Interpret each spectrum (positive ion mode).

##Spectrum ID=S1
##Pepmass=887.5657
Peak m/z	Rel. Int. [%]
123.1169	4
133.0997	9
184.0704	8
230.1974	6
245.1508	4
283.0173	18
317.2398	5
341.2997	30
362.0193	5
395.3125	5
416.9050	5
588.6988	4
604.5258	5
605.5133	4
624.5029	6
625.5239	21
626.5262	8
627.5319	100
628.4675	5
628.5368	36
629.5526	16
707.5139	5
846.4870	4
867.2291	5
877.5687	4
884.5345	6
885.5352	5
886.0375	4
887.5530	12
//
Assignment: Probably PI 38:4, C47H83O13P, as [M+H]+. It comes off at 6.6 min.
Fragment ions: 123.1169 C9H15+; 133.0997 C10H13+; 245.1508 C16H21O2+; 395.3125 C24H43O4+; 605.5133 C38H69O5+; 625.5239 C38H74O4P+; 627.5319 C41H71O4+; 629.5526 C41H73O4+; 887.5530 precursor

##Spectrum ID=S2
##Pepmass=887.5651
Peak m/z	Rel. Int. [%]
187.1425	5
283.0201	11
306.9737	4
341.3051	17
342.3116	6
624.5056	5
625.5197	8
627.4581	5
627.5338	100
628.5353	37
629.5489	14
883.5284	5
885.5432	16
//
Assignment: Probably PI 38:4, C47H83O13P, as [M+H]+. It comes off at 6.6 min.
Fragment ions: 341.3051 C21H41O3+; 627.5338 C41H71O4+; 629.5489 C41H73O4+

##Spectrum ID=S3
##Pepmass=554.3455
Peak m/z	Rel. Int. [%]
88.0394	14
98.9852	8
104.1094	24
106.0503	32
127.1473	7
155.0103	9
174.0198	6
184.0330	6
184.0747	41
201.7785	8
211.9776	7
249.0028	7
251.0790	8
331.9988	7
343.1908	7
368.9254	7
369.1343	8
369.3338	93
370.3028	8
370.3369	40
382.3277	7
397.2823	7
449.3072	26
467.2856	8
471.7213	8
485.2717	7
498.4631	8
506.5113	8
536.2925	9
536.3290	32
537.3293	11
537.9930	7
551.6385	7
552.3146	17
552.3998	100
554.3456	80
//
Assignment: The ion is C26H53NO9P+. Likely class: Glycerophospholipids. It comes off at 6.7 min.
Fragment ions: 88.0394 C3H6NO2+; 98.9852 H4O4P+; 106.0503 C3H8NO3+; 127.1473 C9H19+; 155.0103 C3H8O5P+; 184.0747 C12H10NO+; 369.3338 C23H45O3+; 382.3277 C23H44NO3+; 397.2823 C23H42O3P+; 536.3290 C26H51NO8P+ (H2O lost); 554.3456 precursor

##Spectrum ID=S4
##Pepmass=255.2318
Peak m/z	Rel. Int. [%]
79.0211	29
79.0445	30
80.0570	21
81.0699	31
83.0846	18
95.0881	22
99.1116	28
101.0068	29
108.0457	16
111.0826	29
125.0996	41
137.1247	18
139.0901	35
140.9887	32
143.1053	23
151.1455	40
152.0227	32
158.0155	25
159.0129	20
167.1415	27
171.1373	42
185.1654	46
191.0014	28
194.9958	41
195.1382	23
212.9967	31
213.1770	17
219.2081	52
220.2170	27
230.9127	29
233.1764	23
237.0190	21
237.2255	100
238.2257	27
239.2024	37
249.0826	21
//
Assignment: Ion formula probably C16H31O2+. Some main peaks are unassigned, so the spectrum may be mixed. It comes off at 6.7 min.

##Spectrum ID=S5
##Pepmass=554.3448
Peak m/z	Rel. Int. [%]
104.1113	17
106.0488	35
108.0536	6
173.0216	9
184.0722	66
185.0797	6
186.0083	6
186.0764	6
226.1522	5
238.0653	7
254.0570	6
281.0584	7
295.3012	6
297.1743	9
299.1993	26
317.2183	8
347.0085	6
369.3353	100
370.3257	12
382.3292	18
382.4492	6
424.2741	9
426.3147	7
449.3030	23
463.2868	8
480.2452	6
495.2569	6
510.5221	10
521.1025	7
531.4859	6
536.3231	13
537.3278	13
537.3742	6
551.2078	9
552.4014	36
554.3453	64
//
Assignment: Probably LPS 20:0, C26H52NO9P, as [M+H]+. It comes off at 6.7 min.
Fragment ions: 106.0488 C3H8NO3+; 184.0722 C5H15NO4P+; 185.0797 C9H13O4+; 295.3012 C20H39O+; 369.3353 C23H45O3+; 382.3292 C23H44NO3+; 426.3147 C24H45NO3P+; 449.3030 C23H46O6P+; 554.3453 precursor

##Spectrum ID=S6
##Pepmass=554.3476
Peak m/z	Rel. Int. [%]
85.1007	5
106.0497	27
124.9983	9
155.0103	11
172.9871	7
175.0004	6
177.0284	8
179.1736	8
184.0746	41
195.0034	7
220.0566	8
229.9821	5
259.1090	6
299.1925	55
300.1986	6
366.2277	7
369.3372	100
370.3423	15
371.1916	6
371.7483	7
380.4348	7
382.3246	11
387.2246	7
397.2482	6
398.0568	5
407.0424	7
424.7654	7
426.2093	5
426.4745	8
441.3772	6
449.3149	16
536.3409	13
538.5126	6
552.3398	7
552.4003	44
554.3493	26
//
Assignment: A weak lead: LPS 20:0, C26H52NO9P, [M+H]+. This scan alone may not settle the call. It comes off at 6.7 min.
Fragment ions: 85.1007 C6H13+; 106.0497 C3H8NO3+; 124.9983 C2H6O4P+; 155.0103 C3H8O5P+; 184.0746 C12H10NO+; 195.0034 C5H8O6P+; 220.0566 C4H15NO7P+; 369.3372 C23H45O3+; 554.3493 precursor

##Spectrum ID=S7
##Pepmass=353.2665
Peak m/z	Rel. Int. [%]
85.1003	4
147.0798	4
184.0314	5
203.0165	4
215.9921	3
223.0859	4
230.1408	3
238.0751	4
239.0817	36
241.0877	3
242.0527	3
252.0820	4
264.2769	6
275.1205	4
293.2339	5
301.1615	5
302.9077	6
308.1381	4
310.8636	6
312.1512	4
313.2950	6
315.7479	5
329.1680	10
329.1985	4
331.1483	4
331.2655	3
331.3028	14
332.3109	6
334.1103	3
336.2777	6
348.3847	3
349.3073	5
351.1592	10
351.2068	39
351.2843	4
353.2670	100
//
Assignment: Ion formula probably C21H37O4+. This scan alone may not settle the call. It comes off at 6.8 min.

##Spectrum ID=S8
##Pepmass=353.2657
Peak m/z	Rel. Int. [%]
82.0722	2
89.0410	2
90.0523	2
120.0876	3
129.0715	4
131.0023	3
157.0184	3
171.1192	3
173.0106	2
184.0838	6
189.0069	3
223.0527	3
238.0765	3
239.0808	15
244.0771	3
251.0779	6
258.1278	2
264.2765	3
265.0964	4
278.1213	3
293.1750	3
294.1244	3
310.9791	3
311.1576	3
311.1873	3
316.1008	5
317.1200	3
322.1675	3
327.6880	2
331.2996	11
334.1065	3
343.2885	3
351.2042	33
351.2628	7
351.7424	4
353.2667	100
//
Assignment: Ion formula probably C21H37O4+. This scan alone may not settle the call. It comes off at 6.8 min.

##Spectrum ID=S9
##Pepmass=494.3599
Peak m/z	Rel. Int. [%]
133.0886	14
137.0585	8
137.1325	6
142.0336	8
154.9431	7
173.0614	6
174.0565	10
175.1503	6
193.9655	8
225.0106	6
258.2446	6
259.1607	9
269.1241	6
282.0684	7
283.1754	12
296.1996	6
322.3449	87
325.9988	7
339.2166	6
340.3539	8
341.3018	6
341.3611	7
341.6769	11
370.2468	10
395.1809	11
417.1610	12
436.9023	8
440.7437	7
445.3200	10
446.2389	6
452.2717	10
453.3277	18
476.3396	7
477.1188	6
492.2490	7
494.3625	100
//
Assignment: Ion formula probably C25H53NO6P+. This scan alone may not settle the call. It comes off at 6.8 min.
Fragment ions: 137.0585 C8H9O2+; 137.1325 C10H17+; 296.1996 C13H31NO4P+; 322.3449 C22H44N+; 340.3539 C22H46NO+; 341.3018 C21H41O3+; 494.3625 precursor

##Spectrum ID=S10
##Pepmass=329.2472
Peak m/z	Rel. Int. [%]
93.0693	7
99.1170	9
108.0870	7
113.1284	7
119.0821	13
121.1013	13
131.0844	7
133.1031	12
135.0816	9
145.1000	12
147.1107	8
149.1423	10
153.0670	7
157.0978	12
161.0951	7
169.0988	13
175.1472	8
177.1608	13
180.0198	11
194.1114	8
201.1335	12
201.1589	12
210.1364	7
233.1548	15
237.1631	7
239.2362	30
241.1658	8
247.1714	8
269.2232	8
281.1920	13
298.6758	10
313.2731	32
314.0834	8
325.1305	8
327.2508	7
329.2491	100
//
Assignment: Ion formula probably C22H33O2+. It comes off at 6.9 min.

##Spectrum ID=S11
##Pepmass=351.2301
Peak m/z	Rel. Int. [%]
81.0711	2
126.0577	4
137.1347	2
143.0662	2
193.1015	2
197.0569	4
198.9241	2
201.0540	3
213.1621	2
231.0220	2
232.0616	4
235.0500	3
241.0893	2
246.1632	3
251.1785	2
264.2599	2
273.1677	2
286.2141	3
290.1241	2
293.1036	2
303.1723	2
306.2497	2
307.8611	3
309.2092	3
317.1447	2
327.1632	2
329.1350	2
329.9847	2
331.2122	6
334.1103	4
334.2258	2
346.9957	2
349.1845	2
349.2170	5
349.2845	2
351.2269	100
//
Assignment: The ion is C22H32NaO2+. Another ion of the same compound would help confirm this. It comes off at 6.9 min.

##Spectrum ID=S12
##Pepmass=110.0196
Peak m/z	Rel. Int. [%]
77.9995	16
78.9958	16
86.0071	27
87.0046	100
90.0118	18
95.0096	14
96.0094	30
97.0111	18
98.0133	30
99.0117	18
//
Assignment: Probably not a sample metabolite as such: magnesium adduct ion, MgC2H7O2Na+. It comes off at 7.0 min.

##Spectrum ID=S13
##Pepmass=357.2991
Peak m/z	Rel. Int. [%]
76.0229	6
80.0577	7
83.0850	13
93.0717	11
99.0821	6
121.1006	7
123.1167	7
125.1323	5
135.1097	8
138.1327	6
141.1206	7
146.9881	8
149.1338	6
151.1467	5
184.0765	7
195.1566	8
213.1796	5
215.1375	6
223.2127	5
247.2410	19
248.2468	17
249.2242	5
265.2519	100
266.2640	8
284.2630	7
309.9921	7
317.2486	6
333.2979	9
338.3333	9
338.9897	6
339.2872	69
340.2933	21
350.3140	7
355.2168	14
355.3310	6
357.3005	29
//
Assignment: C21H41O4+; most likely C21H40O4 as [M+H]+. No structure assigned. It comes off at 7.0 min.
Fragment ions: 83.0850 C6H11+; 121.1006 C9H13+; 123.1167 C9H15+; 125.1323 C9H17+; 151.1467 C11H19+; 247.2410 C18H31+; 265.2519 C18H33O+ (C3H8O3 lost); 339.2872 C21H39O3+ (H2O lost); 357.3005 precursor

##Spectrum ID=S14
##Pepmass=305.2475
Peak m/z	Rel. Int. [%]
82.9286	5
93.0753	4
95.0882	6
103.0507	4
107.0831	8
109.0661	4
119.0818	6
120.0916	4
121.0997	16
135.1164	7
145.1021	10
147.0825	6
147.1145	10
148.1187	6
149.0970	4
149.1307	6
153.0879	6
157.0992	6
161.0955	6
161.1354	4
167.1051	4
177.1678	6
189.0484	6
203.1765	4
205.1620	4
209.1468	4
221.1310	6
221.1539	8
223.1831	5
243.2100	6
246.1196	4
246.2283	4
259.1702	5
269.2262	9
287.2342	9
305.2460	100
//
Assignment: The ion is C20H33O2+. It comes off at 7.0 min.

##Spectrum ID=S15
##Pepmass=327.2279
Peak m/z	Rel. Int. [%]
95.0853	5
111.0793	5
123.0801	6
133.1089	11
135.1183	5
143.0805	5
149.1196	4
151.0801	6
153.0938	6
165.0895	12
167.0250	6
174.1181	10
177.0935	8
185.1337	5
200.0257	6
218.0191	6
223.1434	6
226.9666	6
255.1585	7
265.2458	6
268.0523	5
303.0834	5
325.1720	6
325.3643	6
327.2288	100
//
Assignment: Ion formula probably C20H32NaO2+. This scan alone may not settle the call. It comes off at 7.0 min.

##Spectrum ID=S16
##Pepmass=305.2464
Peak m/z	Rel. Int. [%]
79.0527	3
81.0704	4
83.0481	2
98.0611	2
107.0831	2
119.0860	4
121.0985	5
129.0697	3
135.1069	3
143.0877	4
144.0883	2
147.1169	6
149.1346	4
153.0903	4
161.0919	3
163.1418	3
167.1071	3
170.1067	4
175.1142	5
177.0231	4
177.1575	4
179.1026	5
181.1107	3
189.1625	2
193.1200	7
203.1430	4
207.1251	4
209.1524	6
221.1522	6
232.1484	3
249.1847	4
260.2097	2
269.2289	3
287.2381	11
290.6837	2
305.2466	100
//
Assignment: The ion is C20H33O2+. It comes off at 7.1 min.

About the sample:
Organism or sample type: Mus musculus
Instrument: maXis
Preparation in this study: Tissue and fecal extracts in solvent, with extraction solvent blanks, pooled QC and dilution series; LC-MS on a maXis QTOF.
Study: CalTech murine model autism study
